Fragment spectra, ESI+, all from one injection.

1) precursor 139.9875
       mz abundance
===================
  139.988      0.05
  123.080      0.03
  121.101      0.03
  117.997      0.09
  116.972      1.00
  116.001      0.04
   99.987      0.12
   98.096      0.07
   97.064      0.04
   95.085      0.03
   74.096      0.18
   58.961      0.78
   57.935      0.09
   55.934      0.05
No confident match or formula. It comes off at 25.8 min.

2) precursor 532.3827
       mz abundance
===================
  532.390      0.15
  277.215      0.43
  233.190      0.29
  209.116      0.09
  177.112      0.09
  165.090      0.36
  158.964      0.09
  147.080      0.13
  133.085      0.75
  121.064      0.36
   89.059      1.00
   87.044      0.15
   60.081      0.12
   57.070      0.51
[M+NH4]+ of C28H50O8, probably CC(C)(C)CC(C)(C)c1ccc(OCCOCCOCCOCCOCCOCCOCCO)cc1. Class: Benzene and substituted derivatives. It comes off at 25.9 min.
Annotated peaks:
  57.070 = C4H9+ (*C(C)(C)C)
  87.044 = C4H7O2+
  121.064 = C8H9O+
  147.080 = C10H11O+
  165.090 = C10H13O2+
  209.116 = C12H17O3+
  233.190 = C16H25O+ (*CCOc1ccc(C(C)(C)CC(C)(C)C)cc1)
  277.215 = C18H29O2+ (*CCOCCOc1ccc(C(C)(C)CC(C)(C)C)cc1)
Ranked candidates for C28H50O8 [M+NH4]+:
  CC(C)(C)CC(C)(C)c1ccc(OCCOCCOCCOCCOCCOCCOCCO)cc1, p=78%
  other, p=22%

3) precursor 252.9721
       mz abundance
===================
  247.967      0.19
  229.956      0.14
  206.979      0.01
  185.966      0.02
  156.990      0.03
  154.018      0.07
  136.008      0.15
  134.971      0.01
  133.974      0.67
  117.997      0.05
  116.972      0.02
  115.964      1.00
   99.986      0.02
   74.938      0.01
Reads as inorganic or metal-containing ion. It comes off at 25.7 min.

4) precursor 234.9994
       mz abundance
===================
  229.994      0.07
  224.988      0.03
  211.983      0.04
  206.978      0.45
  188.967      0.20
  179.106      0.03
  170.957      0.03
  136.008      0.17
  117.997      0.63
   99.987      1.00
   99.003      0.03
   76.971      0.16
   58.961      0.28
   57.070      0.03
Reads as inorganic or metal-containing ion. It comes off at 25.5 min.

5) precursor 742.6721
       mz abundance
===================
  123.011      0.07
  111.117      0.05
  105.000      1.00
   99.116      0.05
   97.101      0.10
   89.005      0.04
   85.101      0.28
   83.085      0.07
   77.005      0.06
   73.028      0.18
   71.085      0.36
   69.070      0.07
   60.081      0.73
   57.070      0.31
By mass alone: 111.117 C8H15+, 97.101 C7H13+, 85.101 C6H13+, 83.085 C6H11+, 73.028 C3H5O2+, 71.085 C5H11+, 69.070 C5H9+, 60.081 C3H10N+, 57.070 C4H9+. Formula candidates: C45H92NO4S+ (91% of fragment height). It comes off at 25.6 min.

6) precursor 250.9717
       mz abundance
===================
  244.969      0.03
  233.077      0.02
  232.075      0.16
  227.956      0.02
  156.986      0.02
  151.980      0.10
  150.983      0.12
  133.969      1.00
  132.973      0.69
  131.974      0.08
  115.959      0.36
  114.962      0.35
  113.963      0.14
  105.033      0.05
Reads as inorganic or metal-containing ion. It comes off at 25.6 min.

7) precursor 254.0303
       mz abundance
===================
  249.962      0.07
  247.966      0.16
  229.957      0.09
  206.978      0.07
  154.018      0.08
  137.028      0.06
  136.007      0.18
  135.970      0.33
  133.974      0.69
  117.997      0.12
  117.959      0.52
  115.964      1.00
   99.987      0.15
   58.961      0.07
Reads as inorganic or metal-containing ion. It comes off at 25.6 min.

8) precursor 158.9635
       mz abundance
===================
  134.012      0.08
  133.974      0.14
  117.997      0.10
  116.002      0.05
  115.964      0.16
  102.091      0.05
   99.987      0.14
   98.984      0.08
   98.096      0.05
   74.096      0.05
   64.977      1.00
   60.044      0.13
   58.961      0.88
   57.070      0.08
No annotation. It comes off at 25.7 min.

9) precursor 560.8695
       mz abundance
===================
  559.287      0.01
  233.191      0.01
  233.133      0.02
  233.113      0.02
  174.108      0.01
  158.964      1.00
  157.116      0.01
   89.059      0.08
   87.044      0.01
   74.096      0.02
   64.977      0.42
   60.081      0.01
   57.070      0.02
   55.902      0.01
Reads as inorganic or metal-containing ion. It comes off at 25.7 min.

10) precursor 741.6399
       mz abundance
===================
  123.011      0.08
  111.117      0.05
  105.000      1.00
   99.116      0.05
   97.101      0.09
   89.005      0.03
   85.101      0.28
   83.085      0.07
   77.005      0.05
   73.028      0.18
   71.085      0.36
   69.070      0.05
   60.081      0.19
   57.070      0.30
By mass alone: 111.117 C8H15+, 97.101 C7H13+, 85.101 C6H13+, 83.085 C6H11+, 73.028 C3H5O2+, 71.085 C5H11+, 69.070 C5H9+, 60.081 C3H10N+, 57.070 C4H9+. It comes off at 25.6 min.

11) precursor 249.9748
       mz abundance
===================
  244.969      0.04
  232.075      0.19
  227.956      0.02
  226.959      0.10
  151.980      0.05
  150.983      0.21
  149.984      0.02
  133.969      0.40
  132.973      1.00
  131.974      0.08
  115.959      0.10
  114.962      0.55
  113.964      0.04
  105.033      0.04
Reads as inorganic or metal-containing ion. It comes off at 25.6 min.

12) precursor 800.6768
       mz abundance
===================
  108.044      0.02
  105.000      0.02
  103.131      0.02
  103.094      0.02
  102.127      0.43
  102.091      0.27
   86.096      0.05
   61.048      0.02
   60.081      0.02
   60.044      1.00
By mass alone: 102.127 C6H16N+, 102.091 C5H12NO+, 60.044 C2H6NO+. It comes off at 25.7 min.

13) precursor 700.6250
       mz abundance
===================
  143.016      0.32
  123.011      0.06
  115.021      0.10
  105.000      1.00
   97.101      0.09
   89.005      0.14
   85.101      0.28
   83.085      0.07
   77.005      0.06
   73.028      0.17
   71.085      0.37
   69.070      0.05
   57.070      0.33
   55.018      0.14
Ion formula probably C42H86NO4S+. It comes off at 25.8 min.
Annotated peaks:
  55.018 = C3H3O+
  57.070 = C4H9+
  69.070 = C5H9+
  71.085 = C5H11+
  73.028 = C3H5O2+
  77.005 = C2H5OS+
  83.085 = C6H11+
  85.101 = C6H13+
  89.005 = C3H5OS+
  97.101 = C7H13+
  105.000 = C3H5O2S+
  115.021 = C5H7OS+
  123.011 = C3H7O3S+
  143.016 = C6H7O2S+
Ranked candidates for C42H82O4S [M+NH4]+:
  octadecyl 3-(3-octadecoxy-3-oxopropyl)sulfanylpropanoate, CCCCCCCCCCCCCCCCCCOC(=O)CCSCCC(=O)OCCCCCCCCCCCCCCCCCC, p=22%
  CC(C)CCCCCCCCCCCCCCCOC(=O)CCSCCC(=O)OCCCCCCCCCCCCCCCC(C)C, p=7%
  CCCCCCCCC(CCCCCCCC)COC(=O)CCSCCC(=O)OCC(CCCCCCCC)CCCCCCCC, p=5%
  CCCCCCCCCCC(CCCCCCCC)COC(=O)CCSCCC(=O)OCC(CCCCCC)CCCCCCCC, p=3%
  other, p=63%

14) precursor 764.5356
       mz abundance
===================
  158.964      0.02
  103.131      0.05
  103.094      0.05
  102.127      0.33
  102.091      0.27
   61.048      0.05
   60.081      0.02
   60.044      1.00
By mass alone: 102.127 C6H16N+, 102.091 C5H12NO+, 60.044 C2H6NO+. It comes off at 25.8 min.

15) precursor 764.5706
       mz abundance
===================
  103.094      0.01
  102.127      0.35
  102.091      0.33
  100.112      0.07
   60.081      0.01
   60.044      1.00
By mass alone: 102.127 C6H16N+, 102.091 C5H12NO+, 100.112 C6H14N+, 60.044 C2H6NO+. It comes off at 25.8 min.

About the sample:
Source: Staphylococcus aureus
Instrument: Q Exactive Plus
Study design: Staphylococcus aureus lipoprotein Lpl1 from strain SA113 was digested with trypsin and the resulting lipopeptides analysed by LC-MS/MS to determine their lipid moiety structures (diacyl and triacyl).
Run details: material: purified lipoprotein Lpl1 tryptic digest; extract: trypsin digest in MeOH/H2O 1:1; strain: SA113
Data set: Staphylococcus aureus lipopeptides
Tags: Staphylococcus aureus, lipopeptides, septic arthritis
